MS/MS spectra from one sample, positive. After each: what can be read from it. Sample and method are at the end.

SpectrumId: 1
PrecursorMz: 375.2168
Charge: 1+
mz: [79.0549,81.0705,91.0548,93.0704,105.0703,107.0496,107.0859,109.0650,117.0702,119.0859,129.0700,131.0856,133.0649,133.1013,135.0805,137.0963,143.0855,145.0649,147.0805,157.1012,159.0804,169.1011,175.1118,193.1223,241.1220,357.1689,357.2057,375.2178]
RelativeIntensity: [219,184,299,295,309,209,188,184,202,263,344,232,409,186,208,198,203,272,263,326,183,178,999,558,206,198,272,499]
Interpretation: Fragments with one fitting formula: 169.1011 C13H13+, 159.0804 C11H11O+, 157.1012 C12H13+, 147.0805 C10H11O+, 143.0855 C11H11+, 137.0963 C9H13O+, 135.0805 C9H11O+, 133.1013 C10H13+, 131.0856 C10H11+, 129.0700 C10H9+, 119.0859 C9H11+, 117.0702 C9H9+, 109.0650 C7H9O+, 107.0859 C8H11+, 107.0496 C7H7O+, 105.0703 C8H9+, 93.0704 C7H9+, 91.0548 C7H7+, 81.0705 C6H9+. No formula scored well. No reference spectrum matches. Retention 6.6 min.

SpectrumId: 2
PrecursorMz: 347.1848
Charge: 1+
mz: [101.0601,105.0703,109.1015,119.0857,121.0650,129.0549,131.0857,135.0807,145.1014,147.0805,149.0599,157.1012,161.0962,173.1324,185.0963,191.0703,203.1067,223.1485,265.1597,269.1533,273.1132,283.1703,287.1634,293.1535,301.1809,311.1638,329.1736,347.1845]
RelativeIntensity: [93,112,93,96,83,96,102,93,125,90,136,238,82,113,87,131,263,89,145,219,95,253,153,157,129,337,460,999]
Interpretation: Mass differences fit 2 H2O to 311.1638, 3 H2O to 293.1535, C2H4O2 to 287.1634, CH2O2 + H2O to 283.1703. Fragments with one fitting formula: 173.1324 C13H17+, 157.1012 C12H13+, 147.0805 C10H11O+, 145.1014 C11H13+, 135.0807 C9H11O+, 131.0857 C10H11+, 129.0549 C6H9O3+, 121.0650 C8H9O+, 119.0857 C9H11+, 109.1015 C8H13+, 105.0703 C8H9+, 101.0601 C5H9O2+. No formula scored well. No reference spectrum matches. Retention 6.6 min.

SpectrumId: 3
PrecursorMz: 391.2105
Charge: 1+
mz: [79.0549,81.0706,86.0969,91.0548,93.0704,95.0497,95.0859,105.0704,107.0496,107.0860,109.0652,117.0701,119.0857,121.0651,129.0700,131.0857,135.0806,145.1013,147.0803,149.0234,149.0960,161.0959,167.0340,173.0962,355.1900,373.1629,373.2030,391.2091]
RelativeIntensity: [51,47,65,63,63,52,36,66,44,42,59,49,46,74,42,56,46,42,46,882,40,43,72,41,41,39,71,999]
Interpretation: Formula candidates: C22H31O6+, score 0.81; C17H32ClN4O4+, score 0.11. If C22H31O6+: fragments: 355.1900 C22H27O4+, 173.0962 C12H13O+, 167.0340 C8H7O4+, 161.0959 C11H13O+, 149.0960 C10H13O+, 149.0234 C8H5O3+, 147.0803 C10H11O+, 145.1013 C11H13+, 135.0806 C9H11O+, 131.0857 C10H11+, 129.0700 C10H9+, 121.0651 C8H9O+, 119.0857 C9H11+, 117.0701 C9H9+, 109.0652 C7H9O+, 107.0860 C8H11+, 107.0496 C7H7O+, 105.0704 C8H9+, 95.0859 C7H11+, 95.0497 C6H7O+, 93.0704 C7H9+, 91.0548 C7H7+, 81.0706 C6H9+, 79.0549 C6H7+. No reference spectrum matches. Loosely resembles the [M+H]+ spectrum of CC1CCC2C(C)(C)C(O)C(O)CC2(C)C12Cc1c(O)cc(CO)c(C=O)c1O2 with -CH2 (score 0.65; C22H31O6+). Retention 6.6 min.

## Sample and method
Species named by the depositors: Lingulodinium
MS platform: Q Exactive
Method: positive mode
Material: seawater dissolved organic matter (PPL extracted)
Setting: coastal pier, red tide bloom
Project: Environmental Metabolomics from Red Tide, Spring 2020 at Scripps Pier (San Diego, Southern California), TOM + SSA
